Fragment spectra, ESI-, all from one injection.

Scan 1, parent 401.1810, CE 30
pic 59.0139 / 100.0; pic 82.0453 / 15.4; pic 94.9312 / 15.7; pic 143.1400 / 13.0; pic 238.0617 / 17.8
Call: The ion is C19H29O9-. This scan alone may not settle the call. Estimated probability 0.94. The spectrum may be mixed. Elutes at 610 s.
Assigned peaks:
- 59.0139: C2H3O2-

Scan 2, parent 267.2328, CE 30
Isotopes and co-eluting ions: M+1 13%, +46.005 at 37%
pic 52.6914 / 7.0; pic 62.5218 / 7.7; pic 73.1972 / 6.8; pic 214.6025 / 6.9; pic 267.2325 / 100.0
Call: The ion is C17H31O2-. This scan alone may not settle the call. Elutes at 608 s.

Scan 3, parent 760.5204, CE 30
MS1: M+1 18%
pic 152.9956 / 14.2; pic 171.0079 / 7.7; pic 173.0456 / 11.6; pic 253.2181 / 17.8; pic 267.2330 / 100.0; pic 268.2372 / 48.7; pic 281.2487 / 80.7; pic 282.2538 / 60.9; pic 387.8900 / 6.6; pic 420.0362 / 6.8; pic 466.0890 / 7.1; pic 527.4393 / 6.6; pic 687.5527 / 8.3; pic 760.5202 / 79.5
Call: Best ion formula, uncertain: C41H76O10P-. Elutes at 608 s.

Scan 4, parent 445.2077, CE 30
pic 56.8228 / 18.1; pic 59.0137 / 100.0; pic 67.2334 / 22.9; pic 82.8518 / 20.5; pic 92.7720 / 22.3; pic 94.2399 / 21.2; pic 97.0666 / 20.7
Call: Best ion formula, uncertain: C21H33O10-. This scan alone may not settle the call. Estimated probability 0.86. The spectrum may be mixed. Elutes at 609 s.
Assigned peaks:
- 97.0666: C6H9O-
- 59.0137: C2H3O2-

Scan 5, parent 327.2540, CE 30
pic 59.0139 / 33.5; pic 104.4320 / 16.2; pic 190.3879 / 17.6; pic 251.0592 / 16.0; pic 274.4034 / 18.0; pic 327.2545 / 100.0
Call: The ion is C19H35O4-. This scan alone may not settle the call. The spectrum may be mixed. Elutes at 610 s.

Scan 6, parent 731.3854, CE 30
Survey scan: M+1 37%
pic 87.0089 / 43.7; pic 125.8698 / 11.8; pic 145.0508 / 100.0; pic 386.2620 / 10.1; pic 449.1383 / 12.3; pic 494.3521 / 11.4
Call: Not annotated. Elutes at 610 s.

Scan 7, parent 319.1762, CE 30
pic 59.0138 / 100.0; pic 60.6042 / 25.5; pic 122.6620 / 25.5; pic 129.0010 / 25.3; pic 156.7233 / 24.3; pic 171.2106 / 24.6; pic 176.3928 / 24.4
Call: The ion is C15H27O7-. This scan alone may not settle the call. Much of the strong signal is not assigned to this ion. The spectrum may be mixed. Elutes at 609 s.

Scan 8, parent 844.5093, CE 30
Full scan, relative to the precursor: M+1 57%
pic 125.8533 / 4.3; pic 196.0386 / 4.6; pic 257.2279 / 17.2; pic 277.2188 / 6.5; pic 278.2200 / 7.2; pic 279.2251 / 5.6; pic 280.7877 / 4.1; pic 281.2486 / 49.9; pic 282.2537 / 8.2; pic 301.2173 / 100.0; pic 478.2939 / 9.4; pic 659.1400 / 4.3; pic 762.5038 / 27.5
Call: Best ion formula, uncertain: C45H76NNaO10P-. Another ion of the same compound would help confirm this. Estimated probability 0.81. Elutes at 609 s.
Assigned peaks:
- 762.5038: C41H74NNaO8P- (loss of C4H2O2)
- 301.2173: C20H29O2-
- 281.2486: C18H33O2-
- 257.2279: C19H29-

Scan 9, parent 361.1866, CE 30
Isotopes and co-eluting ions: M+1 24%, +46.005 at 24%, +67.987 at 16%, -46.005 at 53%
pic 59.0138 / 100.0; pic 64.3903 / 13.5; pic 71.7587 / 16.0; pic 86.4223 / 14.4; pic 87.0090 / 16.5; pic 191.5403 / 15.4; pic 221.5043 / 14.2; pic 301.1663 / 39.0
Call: The ion is C17H29O8-. Estimated probability 0.97. Elutes at 609 s.
Assigned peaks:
- 301.1663: C15H25O6- (loss of C2H4O2)
- 87.0090: C3H3O3-
- 59.0138: C2H3O2-

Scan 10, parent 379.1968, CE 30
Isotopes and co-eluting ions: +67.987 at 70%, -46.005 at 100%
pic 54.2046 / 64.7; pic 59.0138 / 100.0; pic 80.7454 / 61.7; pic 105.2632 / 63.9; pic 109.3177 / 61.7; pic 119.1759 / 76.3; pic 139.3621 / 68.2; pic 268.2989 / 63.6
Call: The ion is C17H31O9-. This scan alone may not settle the call. Much of the strong signal is not assigned to this ion. Elutes at 609 s.

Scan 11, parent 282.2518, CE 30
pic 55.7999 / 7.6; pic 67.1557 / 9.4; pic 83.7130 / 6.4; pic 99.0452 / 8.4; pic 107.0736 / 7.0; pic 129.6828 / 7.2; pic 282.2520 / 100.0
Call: Best ion formula, uncertain: C18H33O2-. The selected precursor is its M+1 isotope peak. Elutes at 607 s.

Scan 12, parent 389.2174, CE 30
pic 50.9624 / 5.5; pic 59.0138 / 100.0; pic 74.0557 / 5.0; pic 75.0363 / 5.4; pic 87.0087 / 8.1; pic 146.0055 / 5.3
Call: Best ion formula, uncertain: C19H33O8-. Estimated probability 0.66. The spectrum may be mixed. Elutes at 610 s.
Assigned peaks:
- 87.0087: C3H3O3-
- 59.0138: C2H3O2-

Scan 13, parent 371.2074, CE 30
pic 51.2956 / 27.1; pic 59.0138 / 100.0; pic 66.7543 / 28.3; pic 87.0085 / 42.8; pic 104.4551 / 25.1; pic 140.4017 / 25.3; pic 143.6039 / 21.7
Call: Best ion formula, uncertain: C19H31O7-. Estimated probability 0.67. The spectrum may be mixed. Elutes at 607 s.
Assigned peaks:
- 87.0085: C3H3O3-
- 59.0138: C2H3O2-

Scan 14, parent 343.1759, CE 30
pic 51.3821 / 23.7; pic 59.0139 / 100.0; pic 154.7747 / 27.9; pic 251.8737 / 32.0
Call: The ion is C17H27O7-. This scan alone may not settle the call. Estimated probability 0.94. The spectrum may be mixed. Elutes at 608 s.
Assigned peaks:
- 59.0139: C2H3O2-

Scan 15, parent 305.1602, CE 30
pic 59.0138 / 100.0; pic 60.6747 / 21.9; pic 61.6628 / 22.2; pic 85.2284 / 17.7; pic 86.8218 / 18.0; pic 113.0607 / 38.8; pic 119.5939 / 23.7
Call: Best ion formula, uncertain: C14H25O7-. Estimated probability 0.57. The spectrum may be mixed. Elutes at 609 s.
Assigned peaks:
- 113.0607: C6H9O2-
- 59.0138: C2H3O2-

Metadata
Mass spectrometer: Thermo Orbitrap ID-X Tribrid
Study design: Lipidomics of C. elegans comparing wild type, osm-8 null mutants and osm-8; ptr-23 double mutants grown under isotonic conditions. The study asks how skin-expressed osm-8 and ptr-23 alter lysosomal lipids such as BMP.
Run type: pooled QC
Method: negative mode lipidomics, C18
Sample: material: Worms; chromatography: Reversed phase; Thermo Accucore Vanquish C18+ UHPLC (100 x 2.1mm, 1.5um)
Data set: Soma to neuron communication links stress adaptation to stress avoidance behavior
